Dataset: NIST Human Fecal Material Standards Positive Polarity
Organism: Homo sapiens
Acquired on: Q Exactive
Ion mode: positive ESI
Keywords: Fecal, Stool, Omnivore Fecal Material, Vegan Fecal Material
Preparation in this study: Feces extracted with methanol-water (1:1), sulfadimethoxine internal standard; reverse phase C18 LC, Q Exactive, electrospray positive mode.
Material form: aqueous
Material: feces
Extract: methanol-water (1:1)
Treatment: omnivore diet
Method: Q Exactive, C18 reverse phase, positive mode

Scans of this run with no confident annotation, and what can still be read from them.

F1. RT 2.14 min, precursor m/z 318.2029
60.0449  82 C2H6NO+
72.0812  207 C4H10N+
86.0966  264 C5H12N+
87.0555  136 C3H7N2O+
102.0915  44 C5H12NO+
114.0917  75 C6H12NO+
118.0865  27
120.0811  29
128.1075  25
132.1024  46 C6H14NO2+ loss of C8H14N2O3
143.1184  48 C7H15N2O+ loss of C7H13NO4
159.1131  999 C7H15N2O2+ loss of C7H13NO3
160.1163  80
173.1289  627 C8H17N2O2+ loss of C6H11NO3
174.1323  61
187.1083  227 C8H15N2O3+ loss of C6H13NO2
188.1118  27
201.1240  121 C9H17N2O3+ loss of C5H11NO2
231.1706  25
ID: Tentatively Ser-Val-Leu, CC(C)CC(NC(=O)C(NC(=O)C(N)CO)C(C)C)C(=O)O or a related isomer (C14H27N3O5, [M+H]+).
Ranked candidates for C14H27N3O5 [M+H]+: Ser-Val-Ile, CCC(C)C(NC(=O)C(NC(=O)C(N)CO)C(C)C)C(=O)O: 0.20; Ser-Val-Leu, CC(C)CC(NC(=O)C(NC(=O)C(N)CO)C(C)C)C(=O)O: 0.15; Ser-Leu-Val, CC(C)CC(NC(=O)C(N)CO)C(=O)NC(C(=O)O)C(C)C: 0.07; other: 0.58

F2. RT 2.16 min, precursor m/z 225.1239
55.0548  75 C4H7+ loss of C7H10N2O3
84.0810  82 C5H10N+ loss of C6H7NO3
90.9768  101
93.0700  89 C7H9+ loss of C4H8N2O3
105.0702  199 C8H9+ loss of C3H8N2O3
107.0857  80 C8H11+ loss of C3H6N2O3
121.0651  77 C8H9O+ loss of C3H8N2O2
123.0808  71 C8H11O+ loss of C3H6N2O2
126.0555  166 C6H8NO2+ loss of C5H9NO
133.0652  72 C9H9O+ loss of C2H8N2O2
135.0809  81 C9H11O+ loss of C2H6N2O2
149.0601  115 C9H9O2+ loss of C2H8N2O
149.0966  200 C10H13O+ loss of CH4N2O2
151.0758  189 C9H11O2+ loss of C2H6N2O
161.1077  371 C10H13N2+ loss of CH2O2 + H2O
164.0708  109 C9H10NO2+ loss of C2H7NO
167.1070  344 C10H15O2+ loss of CH2N2O
179.1184  706 C10H15N2O+ loss of CH2O2
183.0771  206 C8H11N2O3+ loss of C3H6
189.1029  201 C11H13N2O+ loss of 2 H2O
207.1020  154
207.1133  770 C11H15N2O2+ loss of H2O
208.1168  126
209.0814  88
209.1178  80
211.0719  691
212.0752  87
225.1236  999 precursor
ID: Likely formula C11H16N2O3 ([M+H]+, ion C11H17N2O3+).

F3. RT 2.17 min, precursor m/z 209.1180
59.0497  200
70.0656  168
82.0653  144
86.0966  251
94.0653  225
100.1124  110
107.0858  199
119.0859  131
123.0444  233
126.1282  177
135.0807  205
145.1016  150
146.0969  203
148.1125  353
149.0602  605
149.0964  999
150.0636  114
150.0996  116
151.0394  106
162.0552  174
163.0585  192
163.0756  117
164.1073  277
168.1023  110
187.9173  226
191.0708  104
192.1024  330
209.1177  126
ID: Mass differences fit C2H6O to 163.0756, C2H4O2 to 149.0964, CH2O2 + H2O to 145.1016. Fragments with one fitting formula: 164.1073 C10H14NO+, 149.0964 C10H13O+, 148.1125 C10H14N+, 146.0969 C10H12N+, 145.1016 C11H13+, 135.0807 C9H11O+, 123.0444 C7H7O2+, 119.0859 C9H11+, 107.0858 C8H11+, 100.1124 C6H14N+, 86.0966 C5H12N+, 70.0656 C4H8N+, 59.0497 C3H7O+.

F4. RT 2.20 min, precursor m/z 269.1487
70.0655  72 C4H8N+ loss of C9H13NO4
72.0811  42 C4H10N+ loss of C9H11NO4
84.0809  121 C5H10N+ loss of C8H11NO4
86.0966  181 C5H12N+ loss of C8H9NO4
120.0810  49 C8H10N+ loss of C5H11NO4
126.0920  53 C7H12NO+ loss of C6H9NO3
129.1025  79 C6H13N2O+ loss of C7H8O3
136.0763  59 C8H10NO+ loss of C5H11NO3
144.1024  84 C7H14NO2+ loss of C6H7NO2
152.0710  45 C8H10NO2+ loss of C5H11NO2
154.0868  42 C8H12NO2+ loss of C5H9NO2
161.1075  51 C10H13N2+ loss of C3H8O4
168.0998  278
187.1234  46 C12H15N2+ loss of CH6O4
193.0977  50 C10H13N2O2+ loss of C3H8O2
205.1341  268 C12H17N2O+ loss of CH2O2 + H2O
206.1372  47
209.0812  51 C11H13O4+ loss of C2H8N2
210.1128  58 C11H16NO3+ loss of C2H5NO
215.1184  57 C13H15N2O+ loss of 3 H2O
221.0923  157 C11H13N2O3+ loss of C2H8O
225.1216  261
233.1286  233 C13H17N2O2+ loss of 2 H2O
234.1128  44 C13H16NO3+ loss of H2O + NH3
234.1322  48
251.1391  257 C13H19N2O3+ loss of H2O
253.1184  42 C12H17N2O4+ loss of CH4
269.1488  999 precursor
ID: Tentative composition C13H21N2O4+. A better scan would help confirm this.
Ranked candidates for C13H20N2O4 [M+H]+: Cc1ncc(CO)c(CNC(C(=O)O)C(C)C)c1O: 0.17; other: 0.83

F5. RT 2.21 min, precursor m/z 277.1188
61.0112  57
70.0655  536 C4H8N+
72.0812  157 C4H10N+
84.0446  210 C4H6NO+ loss of C10H11NO3
84.0810  88 C5H10N+ loss of C9H7NO4
86.0966  131 C5H12N+ loss of C9H5NO4
118.0688  953
119.0723  60
120.0811  999 C8H10N+ loss of C6H7NO4
121.0844  72
129.1028  52 C6H13N2O+ loss of C8H4O3
136.0763  39
148.1124  52 C10H14N+ loss of C4H3NO4
150.0791  42
160.0759  289 C10H10NO+ loss of C4H7NO3
161.0791  59
161.0966  41 C11H13O+ loss of C3H4N2O3
164.0710  38
186.0919  133 C12H12NO+ loss of C2H5NO3
198.1326  34
231.1132  457 C13H15N2O2+ loss of CH2O2
232.1167  68
232.1698  42
233.0928  35
243.1238  47
259.1080  331 C14H15N2O3+ loss of H2O
260.1121  37
277.1169  95 precursor
ID: Tentatively 3-(5-benzyl-3,6-dioxopiperazin-2-yl)propanoic acid, O=C(O)CCC1NC(=O)C(Cc2ccccc2)NC1=O or a related isomer (C14H16N2O4, [M+H]+).
Ranked candidates for C14H16N2O4 [M+H]+: 3-(5-benzyl-3,6-dioxopiperazin-2-yl)propanoic acid, O=C(O)CCC1NC(=O)C(Cc2ccccc2)NC1=O: 0.64; other: 0.36

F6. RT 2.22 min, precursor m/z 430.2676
70.0655  357 C4H8N+
72.0811  488 C4H10N+
84.0446  59 C4H6NO+
84.0810  291 C5H10N+
86.0966  999 C5H12N+
110.0716  72 C5H8N3+
116.0709  106 C5H10NO2+
120.0447  182 C7H6NO+
129.1027  142 C6H13N2O+
130.0867  62 C6H12NO2+
136.0763  92 C8H10NO+
141.1028  63 C7H13N2O+
143.1183  566 C7H15N2O+
155.0705  72 C8H11O3+
157.1338  77 C8H17N2O+
171.1131  373 C8H15N2O2+
171.1495  84 C9H19N2O+
186.1245  57 C8H16N3O2+
199.1446  64 C10H19N2O2+
201.1241  94 C9H17N2O3+
203.1036  61 C8H15N2O4+
203.1397  58 C9H19N2O3+
215.1396  98 C10H19N2O3+
228.1347  230 C10H18N3O3+
229.1187  59 C10H17N2O4+
229.1553  88 C11H21N2O3+
233.1500  62 C10H21N2O4+ loss of C9H15N3O2
313.2245  112 C15H29N4O3+ loss of C4H7NO3
ID: Tentative composition C19H36N5O6+.

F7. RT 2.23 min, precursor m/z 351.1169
70.0655  158 C4H8N+
72.0811  69 C4H10N+
84.0810  123 C5H10N+
86.0966  253 C5H12N+
87.0554  33 C3H7N2O+
116.0708  44 C5H10NO2+
120.0811  59 C8H10N+
129.1025  58 C6H13N2O+
130.0868  55 C6H12NO2+
136.0762  32 C8H10NO+
143.1182  80 C7H15N2O+
173.1290  203 C8H17N2O2+ loss of C6H3NaO5
174.1326  45
182.0819  32 C9H12NO3+ loss of C5H8NNaO4
201.1242  58 C9H17N2O3+ loss of C5H3NaO4
207.1134  26 C11H15N2O2+ loss of C3H5NaO5
222.1490  33
237.1219  28 C10H18N2NaO3+ loss of C4H2O4
248.1132  53 C10H18NO6+ loss of C4H2NNaO
248.1398  82
249.0850  263 C10H14N2NaO4+ loss of C4H6O3
250.0884  30
253.1529  34
263.1395  31
289.1169  91 C13H18N2NaO4+ loss of CH2O3
293.1113  40 C12H18N2NaO5+ loss of C2H2O2
307.0906  65 C12H16N2NaO6+ loss of C2H4O
351.1168  999 precursor
ID: Likely formula C14H20N2O7 ([M+Na]+, ion C14H20N2NaO7+).
Ranked candidates for C14H20N2O7 [M+Na]+: COC1=C(NC(C(=O)O)C(C)O)CC(CO)=CC1=NCC(=O)O: 0.46; CC=C(NC1=C(OC)C(=NCC(=O)O)CC(O)(CO)C1)C(=O)O: 0.15; other: 0.39

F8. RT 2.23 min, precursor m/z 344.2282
70.0655  159
72.0812  840
84.0810  89
86.0966  484
89.0599  502 C4H9O2+
110.0716  47
114.0917  350
116.0709  177
127.0870  109
129.1026  63
130.0867  51
132.1023  153
133.0863  304 C6H13O3+
141.1028  47
142.0867  81
169.0975  166
177.1123  56 C8H17O4+ loss of C6H17NO4
187.1083  999
197.0927  46
200.1400  55
201.1241  190
214.1190  96
215.1030  259
229.1184  107
246.1452  50
247.1291  109
300.1235  47
327.2020  150 C14H31O8+ loss of NH3
ID: The ion is C14H34NO8+. Class: Organooxygen compounds. A better scan would help confirm this.
